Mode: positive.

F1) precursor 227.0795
{"data": {"97.9670": 6, "98.9677": 6, "113.9626": 6, "120.0796": 58, "137.0277": 6, "140.9972": 7, "143.9794": 9, "144.9860": 6, "149.0568": [8, "C7H10NaO2+ loss of C4H2N2"], "159.9714": 15, "161.9736": 9, "166.0866": 100, "187.0468": 6, "208.0966": 7}}
C11H12N2NaO2+; most likely C11H12N2O2 as [M+Na]+. No structure assigned. This ion alone may not settle the call. Elutes at 71 s.

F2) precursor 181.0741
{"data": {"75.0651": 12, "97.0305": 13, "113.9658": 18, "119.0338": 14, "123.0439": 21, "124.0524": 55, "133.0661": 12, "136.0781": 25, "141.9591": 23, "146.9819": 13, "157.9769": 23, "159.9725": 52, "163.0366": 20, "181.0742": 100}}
Tentative composition C10H10N2Na+. This ion alone may not settle the call. Some main peaks are unassigned, so the spectrum may be mixed. Elutes at 80 s.

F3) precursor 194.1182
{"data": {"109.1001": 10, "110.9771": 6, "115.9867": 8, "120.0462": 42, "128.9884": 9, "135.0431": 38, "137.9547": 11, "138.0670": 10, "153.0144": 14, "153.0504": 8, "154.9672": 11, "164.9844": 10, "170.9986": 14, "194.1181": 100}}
The ion is C11H16NO2+. A better scan would help confirm this. Elutes at 111 s.

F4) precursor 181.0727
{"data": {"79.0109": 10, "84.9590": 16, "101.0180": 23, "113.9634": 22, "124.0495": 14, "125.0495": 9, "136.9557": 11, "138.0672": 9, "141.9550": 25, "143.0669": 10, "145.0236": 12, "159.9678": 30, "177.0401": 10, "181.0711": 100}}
The ion is C7H9N4O2+. A better scan would help confirm this. Some main peaks are unassigned, so the spectrum may be mixed. Elutes at 102 s.

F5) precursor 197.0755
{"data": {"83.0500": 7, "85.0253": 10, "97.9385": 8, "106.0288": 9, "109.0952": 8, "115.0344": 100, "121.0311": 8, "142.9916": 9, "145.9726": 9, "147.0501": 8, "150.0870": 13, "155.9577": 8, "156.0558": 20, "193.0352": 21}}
No annotation. Elutes at 102 s.

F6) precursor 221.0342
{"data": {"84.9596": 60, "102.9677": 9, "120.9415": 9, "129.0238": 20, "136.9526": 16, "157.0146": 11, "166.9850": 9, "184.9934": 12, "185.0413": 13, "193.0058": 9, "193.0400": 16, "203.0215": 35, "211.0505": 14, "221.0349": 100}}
Precursor loses CO to 193.0400. Elutes at 97 s.

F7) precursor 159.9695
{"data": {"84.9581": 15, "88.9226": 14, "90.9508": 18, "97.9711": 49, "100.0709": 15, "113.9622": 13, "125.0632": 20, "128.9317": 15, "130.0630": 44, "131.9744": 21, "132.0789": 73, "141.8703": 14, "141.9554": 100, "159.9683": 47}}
Reads as inorganic or metal-containing ion. Elutes at 86 s.

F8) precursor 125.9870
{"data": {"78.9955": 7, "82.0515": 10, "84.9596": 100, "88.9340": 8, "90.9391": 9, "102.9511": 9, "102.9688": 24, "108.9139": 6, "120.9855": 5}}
Reads as inorganic or metal-containing ion. Elutes at 81 s.

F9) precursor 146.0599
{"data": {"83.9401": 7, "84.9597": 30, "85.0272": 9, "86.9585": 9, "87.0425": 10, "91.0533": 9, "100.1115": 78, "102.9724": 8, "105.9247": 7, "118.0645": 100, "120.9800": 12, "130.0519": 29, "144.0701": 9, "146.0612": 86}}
The ion is C9H8NO+. Elutes at 100 s.

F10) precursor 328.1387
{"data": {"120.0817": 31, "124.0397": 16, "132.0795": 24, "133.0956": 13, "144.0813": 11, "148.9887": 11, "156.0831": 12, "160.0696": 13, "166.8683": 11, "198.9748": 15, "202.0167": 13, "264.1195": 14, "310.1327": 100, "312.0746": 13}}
C15H22NO7+; most likely C15H21NO7 as [M+H]+. No structure assigned. Elutes at 79 s.

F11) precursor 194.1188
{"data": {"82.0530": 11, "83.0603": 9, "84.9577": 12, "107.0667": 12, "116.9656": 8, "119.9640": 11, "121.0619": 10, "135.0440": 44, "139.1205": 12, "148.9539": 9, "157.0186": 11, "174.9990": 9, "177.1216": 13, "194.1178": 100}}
Precursor loses C3H9N to 135.0440. Elutes at 110 s.

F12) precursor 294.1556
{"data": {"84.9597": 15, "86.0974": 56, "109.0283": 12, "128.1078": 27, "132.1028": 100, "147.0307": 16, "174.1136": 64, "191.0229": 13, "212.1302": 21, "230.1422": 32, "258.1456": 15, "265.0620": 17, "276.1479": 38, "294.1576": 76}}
Precursor loses C6H10O5 to 132.1028. Elutes at 76 s.

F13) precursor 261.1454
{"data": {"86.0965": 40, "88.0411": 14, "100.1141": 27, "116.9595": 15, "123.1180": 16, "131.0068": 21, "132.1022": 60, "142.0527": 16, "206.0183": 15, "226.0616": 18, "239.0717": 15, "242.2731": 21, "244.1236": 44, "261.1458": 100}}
[M+H]+ of C11H20N2O5; a weak lead is gamma-Glutamylleucine, CC(C)CC(NC(=O)CCC(N)C(=O)O)C(=O)O or something close to it. Some main peaks are unassigned, so the spectrum may be mixed. Elutes at 112 s.

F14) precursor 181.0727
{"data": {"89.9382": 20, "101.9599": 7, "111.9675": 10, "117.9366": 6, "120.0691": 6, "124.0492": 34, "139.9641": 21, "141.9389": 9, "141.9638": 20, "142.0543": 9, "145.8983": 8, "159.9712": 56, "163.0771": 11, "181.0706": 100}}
Tentative composition C7H9N4O2+. A better scan would help confirm this. Some main peaks are unassigned, so the spectrum may be mixed. Elutes at 104 s.

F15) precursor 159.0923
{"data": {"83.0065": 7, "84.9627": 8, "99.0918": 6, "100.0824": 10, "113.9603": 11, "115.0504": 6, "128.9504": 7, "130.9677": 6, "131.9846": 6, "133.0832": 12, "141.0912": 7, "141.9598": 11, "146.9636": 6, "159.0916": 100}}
Tentative composition C10H11N2+. A better scan would help confirm this. Elutes at 111 s.

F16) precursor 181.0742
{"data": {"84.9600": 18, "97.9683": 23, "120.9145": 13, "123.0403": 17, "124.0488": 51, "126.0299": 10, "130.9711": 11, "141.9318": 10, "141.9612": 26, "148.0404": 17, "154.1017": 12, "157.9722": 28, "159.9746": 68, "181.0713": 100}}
Reads as inorganic or metal-containing ion. A better scan would help confirm this. Elutes at 78 s.

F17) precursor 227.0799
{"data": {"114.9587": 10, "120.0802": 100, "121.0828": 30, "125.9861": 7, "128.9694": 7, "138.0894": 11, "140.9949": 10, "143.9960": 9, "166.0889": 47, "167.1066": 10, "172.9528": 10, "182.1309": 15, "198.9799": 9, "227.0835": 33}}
Tentative composition C11H12N2NaO2+. This ion alone may not settle the call. Elutes at 71 s.

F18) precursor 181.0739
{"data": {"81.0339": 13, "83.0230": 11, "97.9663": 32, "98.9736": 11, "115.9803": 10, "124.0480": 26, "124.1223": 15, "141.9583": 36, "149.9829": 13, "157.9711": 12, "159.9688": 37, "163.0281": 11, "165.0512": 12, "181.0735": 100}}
Reads as inorganic or metal-containing ion. A better scan would help confirm this. Elutes at 81 s.

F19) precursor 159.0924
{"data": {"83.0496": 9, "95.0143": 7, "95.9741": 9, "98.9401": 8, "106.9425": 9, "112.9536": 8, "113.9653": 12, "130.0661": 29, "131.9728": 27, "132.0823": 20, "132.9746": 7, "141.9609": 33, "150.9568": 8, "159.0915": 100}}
The ion is C10H11N2+. A better scan would help confirm this. Elutes at 110 s.

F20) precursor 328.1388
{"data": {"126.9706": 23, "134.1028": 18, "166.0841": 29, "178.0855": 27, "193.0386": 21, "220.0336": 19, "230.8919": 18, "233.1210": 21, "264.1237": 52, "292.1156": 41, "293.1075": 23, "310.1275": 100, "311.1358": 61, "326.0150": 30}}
Tentative composition C15H22NO7+. Elutes at 82 s.

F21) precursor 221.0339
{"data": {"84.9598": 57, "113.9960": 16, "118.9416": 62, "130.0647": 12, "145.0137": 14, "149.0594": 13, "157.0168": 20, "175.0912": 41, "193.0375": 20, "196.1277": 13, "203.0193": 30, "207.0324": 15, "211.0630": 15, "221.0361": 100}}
Precursor loses CH2O2 + H2O to 157.0168. By mass alone: 145.0137 C5H5O5+. Elutes at 92 s.

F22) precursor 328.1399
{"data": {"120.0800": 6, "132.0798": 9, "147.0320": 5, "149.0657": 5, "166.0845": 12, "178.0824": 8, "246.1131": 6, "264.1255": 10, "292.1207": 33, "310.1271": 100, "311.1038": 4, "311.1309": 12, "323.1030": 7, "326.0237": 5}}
The ion is C15H22NO7+. Elutes at 104 s.

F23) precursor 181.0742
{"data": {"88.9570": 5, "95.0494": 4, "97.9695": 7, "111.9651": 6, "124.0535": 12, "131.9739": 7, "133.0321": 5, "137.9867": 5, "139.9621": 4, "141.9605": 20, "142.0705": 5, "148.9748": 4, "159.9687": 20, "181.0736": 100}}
Tentative composition C10H10N2Na+. This ion alone may not settle the call. Elutes at 82 s.

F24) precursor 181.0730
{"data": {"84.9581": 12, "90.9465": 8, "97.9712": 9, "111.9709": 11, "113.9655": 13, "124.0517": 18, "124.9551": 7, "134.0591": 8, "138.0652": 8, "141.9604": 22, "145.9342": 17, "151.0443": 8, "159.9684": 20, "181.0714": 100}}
Tentative composition C7H9N4O2+. A better scan would help confirm this. Elutes at 76 s.

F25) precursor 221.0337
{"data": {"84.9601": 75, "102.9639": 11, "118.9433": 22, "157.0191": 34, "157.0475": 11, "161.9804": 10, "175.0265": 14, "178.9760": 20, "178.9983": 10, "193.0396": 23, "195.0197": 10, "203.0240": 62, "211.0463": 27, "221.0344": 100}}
Precursor loses H2O to 203.0240, CO to 193.0396. Elutes at 96 s.

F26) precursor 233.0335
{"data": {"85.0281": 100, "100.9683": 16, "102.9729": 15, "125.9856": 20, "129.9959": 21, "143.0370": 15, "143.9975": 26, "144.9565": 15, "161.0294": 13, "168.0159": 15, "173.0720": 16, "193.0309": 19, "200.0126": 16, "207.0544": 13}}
By mass alone: 85.0281 C4H5O2+. Elutes at 112 s.

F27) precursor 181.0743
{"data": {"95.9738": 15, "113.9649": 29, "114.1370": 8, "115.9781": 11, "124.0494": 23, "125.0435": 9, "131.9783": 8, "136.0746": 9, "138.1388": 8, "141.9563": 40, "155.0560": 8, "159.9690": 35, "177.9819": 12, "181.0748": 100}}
Reads as inorganic or metal-containing ion. A better scan would help confirm this. Elutes at 77 s.

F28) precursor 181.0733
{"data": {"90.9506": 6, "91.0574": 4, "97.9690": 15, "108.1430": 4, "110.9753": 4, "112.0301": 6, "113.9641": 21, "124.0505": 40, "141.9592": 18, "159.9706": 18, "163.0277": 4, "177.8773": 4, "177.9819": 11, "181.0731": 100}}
Reads as inorganic or metal-containing ion. A better scan would help confirm this. Elutes at 105 s.

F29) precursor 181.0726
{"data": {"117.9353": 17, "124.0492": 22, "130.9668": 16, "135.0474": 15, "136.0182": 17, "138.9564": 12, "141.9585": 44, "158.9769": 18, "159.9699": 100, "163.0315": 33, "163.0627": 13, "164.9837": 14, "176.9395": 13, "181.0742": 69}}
Precursor loses H2O to 163.0627. Elutes at 71 s.

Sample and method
Species: Homo sapiens
Instrument: maXis 4G
Preparation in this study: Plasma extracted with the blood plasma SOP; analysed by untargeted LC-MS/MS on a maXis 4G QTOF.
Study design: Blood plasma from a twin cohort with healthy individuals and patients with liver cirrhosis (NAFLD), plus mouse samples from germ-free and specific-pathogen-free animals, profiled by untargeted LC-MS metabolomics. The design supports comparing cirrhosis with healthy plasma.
Clinical group: healthy
Material: blood plasma
Study: Nobel twin study blood plasma
Keywords: blood, serum, twins, NAFLD, Cirrhosis
